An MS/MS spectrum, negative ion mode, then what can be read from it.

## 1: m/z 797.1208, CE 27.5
  peak 88.988 / 208 C2HO4-
  peak 95.014 / 165 C5H3O2-
  peak 107.014 / 88
  peak 109.030 / 92 C6H5O2-
  peak 123.009 / 379
  peak 124.017 / 219 C6H4O3-•
  peak 125.024 / 625 C6H5O3-
  peak 166.998 / 121
  peak 168.006 / 183 C7H4O5-•
  peak 169.014 / 510 C7H5O5-
  peak 183.030 / 142 C8H7O5-
  peak 189.019 / 72
  peak 192.007 / 98
  peak 193.014 / 113 C9H5O5-
  peak 207.030 / 71 C10H7O5-
  peak 231.030 / 148 C12H7O5-
  peak 232.037 / 78 C12H8O5-•
  peak 246.016 / 70
  peak 259.024 / 110 C13H7O6-
  peak 260.032 / 364 C13H8O6-•
  peak 261.040 / 130 C13H9O6-
  peak 276.027 / 154 C13H8O7-•
  peak 341.066 / 103 C18H13O7-
  peak 393.061 / 112 C21H13O8-
  peak 443.062 / 107 C21H15O11-
  peak 503.100 / 70 C27H19O10-
  peak 645.097 / 79
  peak 797.120 / 1000 precursor
Interpretation: C36H29O21-; most likely C36H30O21 as [M-H]-. No structure assigned.
Candidates for C36H30O21 [M-H]-, with the chance of each: O=C(C=Cc1ccc(O)c(O)c1)OC1OC(COC(=O)c2cc(O)c(O)c(O)c2)C(OC(=O)c2cc(O)c(O)c(O)c2)C(OC(=O)c2cc(O)c(O)c(O)c2)C1O 14% | Cc1cc(C(=O)OC2CC(OC(=O)c3cc(O)c(O)c(O)c3)(C(=O)O)CC(OC(=O)c3cc(O)c(O)c(O)c3)C2OC(=O)c2cc(O)c(O)c(O)c2)cc(O)c1O 5% | other 81%

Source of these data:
Study organism: Bergenia purpurascens
Acquired on: Q Exactive
Dataset: Reference metabolome of Bergenia purpurascens, several tissues, redundant spectra removed
